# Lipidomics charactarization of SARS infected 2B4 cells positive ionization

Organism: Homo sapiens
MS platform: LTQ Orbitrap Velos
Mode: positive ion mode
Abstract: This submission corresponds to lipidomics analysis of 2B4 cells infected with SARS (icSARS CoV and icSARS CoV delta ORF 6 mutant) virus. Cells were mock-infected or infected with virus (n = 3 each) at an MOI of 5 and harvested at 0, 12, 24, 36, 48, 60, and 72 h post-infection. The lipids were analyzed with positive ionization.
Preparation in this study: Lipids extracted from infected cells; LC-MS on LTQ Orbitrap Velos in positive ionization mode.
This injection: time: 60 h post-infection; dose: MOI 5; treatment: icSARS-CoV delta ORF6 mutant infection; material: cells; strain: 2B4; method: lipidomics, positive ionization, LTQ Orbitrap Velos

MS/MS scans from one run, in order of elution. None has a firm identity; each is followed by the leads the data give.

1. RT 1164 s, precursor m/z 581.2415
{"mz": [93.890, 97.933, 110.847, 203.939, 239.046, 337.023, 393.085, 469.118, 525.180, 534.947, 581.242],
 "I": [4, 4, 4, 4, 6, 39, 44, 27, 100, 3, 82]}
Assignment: Precursor loses C4H8 to 525.180. Candidate ion formulas, none certain: C25H41O15+, score 0.48. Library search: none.

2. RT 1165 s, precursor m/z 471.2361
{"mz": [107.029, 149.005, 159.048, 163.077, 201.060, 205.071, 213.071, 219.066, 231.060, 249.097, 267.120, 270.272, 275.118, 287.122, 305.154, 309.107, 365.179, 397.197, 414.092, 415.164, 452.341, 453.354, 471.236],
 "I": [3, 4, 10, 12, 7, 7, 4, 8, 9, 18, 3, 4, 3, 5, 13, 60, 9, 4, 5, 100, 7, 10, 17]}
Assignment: Ion formula C27H35O7+; adduct and structure open. This scan alone may not settle the call. Much of the strong signal is not assigned to this ion.

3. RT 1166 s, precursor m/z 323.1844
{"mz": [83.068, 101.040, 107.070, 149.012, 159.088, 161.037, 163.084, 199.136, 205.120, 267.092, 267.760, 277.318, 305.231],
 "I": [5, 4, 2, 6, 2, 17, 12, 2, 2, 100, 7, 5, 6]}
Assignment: Ion formula probably C18H27O5+. This scan alone may not settle the call. Much of the strong signal is not assigned to this ion.

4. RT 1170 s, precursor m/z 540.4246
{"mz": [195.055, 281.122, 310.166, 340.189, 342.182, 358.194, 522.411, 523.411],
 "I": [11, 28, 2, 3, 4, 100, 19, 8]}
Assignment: Ion formula probably C31H58NO6+. Much of the strong signal is not assigned to this ion.

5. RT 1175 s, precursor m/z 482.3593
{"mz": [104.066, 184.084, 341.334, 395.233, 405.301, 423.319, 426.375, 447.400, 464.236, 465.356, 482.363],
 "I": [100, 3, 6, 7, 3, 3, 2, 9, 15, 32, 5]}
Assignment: Ion formula C24H53NO6P+; adduct and structure open. This scan alone may not settle the call. Much of the strong signal is not assigned to this ion.

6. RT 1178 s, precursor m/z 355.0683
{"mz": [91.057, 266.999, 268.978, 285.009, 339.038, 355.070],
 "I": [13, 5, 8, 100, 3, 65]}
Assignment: Reads as siloxane background ion. Estimated probability 0.95.

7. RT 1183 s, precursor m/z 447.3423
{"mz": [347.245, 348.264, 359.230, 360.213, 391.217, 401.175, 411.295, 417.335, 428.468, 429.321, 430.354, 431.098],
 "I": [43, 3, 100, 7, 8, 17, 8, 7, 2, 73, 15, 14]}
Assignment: Ion formula probably C26H48NaO4+. This scan alone may not settle the call. Much of the strong signal is not assigned to this ion.

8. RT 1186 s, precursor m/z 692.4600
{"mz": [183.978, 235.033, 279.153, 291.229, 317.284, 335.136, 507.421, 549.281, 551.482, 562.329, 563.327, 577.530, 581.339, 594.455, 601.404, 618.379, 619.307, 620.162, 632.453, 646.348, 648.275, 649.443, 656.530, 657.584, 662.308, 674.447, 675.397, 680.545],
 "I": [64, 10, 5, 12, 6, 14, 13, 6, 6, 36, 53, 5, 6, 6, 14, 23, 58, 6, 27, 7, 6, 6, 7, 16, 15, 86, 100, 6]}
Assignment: Ion formula probably C41H62N3O6+. This scan alone may not settle the call.

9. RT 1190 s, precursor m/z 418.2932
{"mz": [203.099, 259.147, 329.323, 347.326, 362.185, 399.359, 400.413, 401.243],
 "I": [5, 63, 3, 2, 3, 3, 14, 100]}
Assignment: Ion formula probably C25H40NO4+. This scan alone may not settle the call. Much of the strong signal is not assigned to this ion.

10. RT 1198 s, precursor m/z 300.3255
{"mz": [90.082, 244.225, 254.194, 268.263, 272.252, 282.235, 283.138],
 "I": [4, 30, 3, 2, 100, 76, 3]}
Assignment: Ion formula C19H42NO+; adduct and structure open. This scan alone may not settle the call.

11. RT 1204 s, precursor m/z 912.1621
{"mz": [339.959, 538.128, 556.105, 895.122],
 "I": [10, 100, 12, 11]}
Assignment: [M+H]+ of C27H44N7O20P3S; best candidate, uncertain: 3-Hydroxy-3-methylglutaryl-CoA, CC(O)(CC(=O)O)CC(=O)SCCNC(=O)CCNC(=O)C(O)C(C)(C)COP(=O)(O)OP(=O)(O)OCC1OC(n2cnc3c(N)ncnc32)C(O)C1OP(=O)(O)O. Estimated probability 0.68.
Candidates for C27H44N7O20P3S [M+H]+, with the chance of each: 0.68 3-Hydroxy-3-methylglutaryl-CoA, CC(O)(CC(=O)O)CC(=O)SCCNC(=O)CCNC(=O)C(O)C(C)(C)COP(=O)(O)OP(=O)(O)OCC1OC(n2cnc3c(N)ncnc32)C(O)C1OP(=O)(O)O; 0.32 something else

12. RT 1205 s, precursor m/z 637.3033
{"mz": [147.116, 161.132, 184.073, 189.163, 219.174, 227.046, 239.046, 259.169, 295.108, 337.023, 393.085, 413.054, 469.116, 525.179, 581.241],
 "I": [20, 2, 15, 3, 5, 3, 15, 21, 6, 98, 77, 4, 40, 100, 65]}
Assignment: Likely formula C33H50O8P2 ([M+H]+, ion C33H51O8P2+). Estimated probability 0.75.
Peak assignments: 581.241 C29H43O8P2+ loss of C4H8; 525.179 C25H35O8P2+; 469.116 C21H27O8P2+; 413.054 C17H19O8P2+; 393.085 C15H23O8P2+; 337.023 C11H15O8P2+; 259.169 C17H23O2+; 239.046 C11H12O4P+; 219.174 C15H23O+; 184.073 C9H12O4+•; 147.116 C11H15+
Candidates for C33H50O8P2 [M+H]+, with the chance of each: 0.57 CC(C)(C)c1ccc(OP2(=O)OCC3(CO2)COP(=O)(Oc2ccc(C(C)(C)C)cc2C(C)(C)C)OC3)c(C(C)(C)C)c1; 0.43 something else

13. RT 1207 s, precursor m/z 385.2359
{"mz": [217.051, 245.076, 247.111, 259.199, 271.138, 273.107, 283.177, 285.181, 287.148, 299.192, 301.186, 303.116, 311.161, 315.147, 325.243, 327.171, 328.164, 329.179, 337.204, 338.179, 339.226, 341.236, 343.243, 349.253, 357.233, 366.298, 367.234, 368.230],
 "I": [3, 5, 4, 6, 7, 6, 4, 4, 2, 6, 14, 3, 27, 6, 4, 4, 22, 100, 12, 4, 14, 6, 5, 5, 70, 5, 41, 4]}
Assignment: Ion formula C24H33O4+; adduct and structure open. This scan alone may not settle the call. Much of the strong signal is not assigned to this ion.

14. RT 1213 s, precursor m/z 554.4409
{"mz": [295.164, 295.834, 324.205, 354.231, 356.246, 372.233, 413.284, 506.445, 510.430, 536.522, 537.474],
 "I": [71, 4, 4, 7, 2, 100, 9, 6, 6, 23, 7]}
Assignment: Ion formula probably C32H60NO6+. This scan alone may not settle the call. Much of the strong signal is not assigned to this ion.

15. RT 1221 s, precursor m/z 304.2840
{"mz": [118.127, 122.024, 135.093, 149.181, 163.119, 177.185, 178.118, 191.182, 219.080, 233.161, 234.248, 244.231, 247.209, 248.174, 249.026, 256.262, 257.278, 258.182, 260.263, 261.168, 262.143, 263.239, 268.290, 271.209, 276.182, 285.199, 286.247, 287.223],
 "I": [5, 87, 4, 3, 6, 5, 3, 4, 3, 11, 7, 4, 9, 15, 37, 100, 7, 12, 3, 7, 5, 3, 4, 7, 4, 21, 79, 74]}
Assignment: Ion formula probably C17H38NO3+.
